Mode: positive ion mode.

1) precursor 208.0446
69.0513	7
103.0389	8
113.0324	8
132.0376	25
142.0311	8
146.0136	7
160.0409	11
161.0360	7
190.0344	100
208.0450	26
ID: Neutral losses: H2O to 190.0344, CH4S to 160.0409. Tentative composition C7H14NO2S2+. Elutes at 4.9 min.
Candidates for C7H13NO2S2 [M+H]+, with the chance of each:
CSC(=NCCCC(=O)O)SC (in silico) 17%
something else 83%

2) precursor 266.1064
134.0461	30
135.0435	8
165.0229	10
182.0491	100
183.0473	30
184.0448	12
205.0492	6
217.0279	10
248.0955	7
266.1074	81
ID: [M+H]+ of C11H15N5OS, probably CSc1nc(NCC=C(C)CO)c2[nH]cnc2n1. Class: Imidazopyrimidines. A better scan would help confirm this. Elutes at 4.9 min.
Candidates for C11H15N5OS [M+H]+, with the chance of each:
CSc1nc(NCC=C(C)CO)c2[nH]cnc2n1 71%
something else 29%

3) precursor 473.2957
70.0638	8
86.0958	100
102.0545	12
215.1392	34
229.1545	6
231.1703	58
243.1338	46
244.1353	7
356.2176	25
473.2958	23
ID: Assigned ions: 231.1703 C11H23N2O3+, 86.0958 C5H12N+. Ion C22H41N4O7+, likely [M+H]+ of C22H40N4O7; structure open. Elutes at 5.0 min.

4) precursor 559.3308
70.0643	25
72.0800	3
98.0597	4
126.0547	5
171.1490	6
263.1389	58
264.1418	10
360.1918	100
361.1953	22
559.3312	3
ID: Tentatively CC(C)C(N)C(=O)NC(C(=O)N1CCCC1C(=O)N1CCCC1C(=O)NC(Cc1ccccc1)C(=O)O)C(C)C or a related isomer (C29H43N5O6, [M+H]+). Class: Polypeptides. What was isolated is the M+1 isotope of that ion. Elutes at 5.1 min.

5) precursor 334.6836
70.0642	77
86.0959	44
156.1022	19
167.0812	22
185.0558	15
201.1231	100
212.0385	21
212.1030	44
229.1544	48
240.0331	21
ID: Fragments with one fitting formula: 86.0959 C5H12N+. Commonly read as 86.0959 (leucine or isoleucine immonium), though other structures fit. Elutes at 5.1 min.

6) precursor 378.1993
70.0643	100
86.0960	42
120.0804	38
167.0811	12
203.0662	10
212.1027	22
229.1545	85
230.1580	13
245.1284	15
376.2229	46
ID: Fragments with one fitting formula: 167.0811 C8H11N2O2+, 120.0804 C8H10N+, 86.0960 C5H12N+. Commonly read as 120.0804 (phenylalanine immonium), 86.0960 (leucine or isoleucine immonium), though other structures fit. Elutes at 5.1 min.

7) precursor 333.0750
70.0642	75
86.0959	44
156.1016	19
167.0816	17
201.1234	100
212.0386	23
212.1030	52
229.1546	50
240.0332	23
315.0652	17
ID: Neutral losses: H2O to 315.0652. Fragments with one fitting formula: 156.1016 C8H14NO2+, 86.0959 C5H12N+. Commonly read as 86.0959 (leucine or isoleucine immonium), though other structures fit. Elutes at 5.1 min.

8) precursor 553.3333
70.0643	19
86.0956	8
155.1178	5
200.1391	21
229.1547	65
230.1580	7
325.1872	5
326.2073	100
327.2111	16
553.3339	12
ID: Assigned ions: 229.1547 C11H21N2O3+, 200.1391 C9H18N3O2+, 155.1178 C8H15N2O+, 86.0956 C5H12N+, 70.0643 C4H8N+. Tentatively CCC(C)C(NC(=O)C(N)CC(N)=O)C(=O)N1CCCC1C(=O)N1CCCC1C(=O)NC(CC(C)C)C(=O)O or a related isomer (C26H44N6O7, [M+H]+). Class: Polypeptides. Elutes at 5.1 min.
Candidates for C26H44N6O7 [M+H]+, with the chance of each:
CCC(C)C(NC(=O)C(N)CC(N)=O)C(=O)N1CCCC1C(=O)N1CCCC1C(=O)NC(CC(C)C)C(=O)O 30%
CCC(C)C(NC(=O)C1CCCN1C(=O)C1CCCN1C(=O)C(NC(=O)C(N)CC(N)=O)C(C)CC)C(=O)O (in silico) 10%
something else 60%

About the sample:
Organism: Burkholderia cenocepacia
Acquired on: impact II
Preparation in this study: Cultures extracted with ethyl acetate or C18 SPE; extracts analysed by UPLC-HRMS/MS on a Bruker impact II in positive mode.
Method: positive mode, impact II
Genotype: wild type
Extract: C18 SPE
Medium: M9 minimal medium
Strain: J2315
Project: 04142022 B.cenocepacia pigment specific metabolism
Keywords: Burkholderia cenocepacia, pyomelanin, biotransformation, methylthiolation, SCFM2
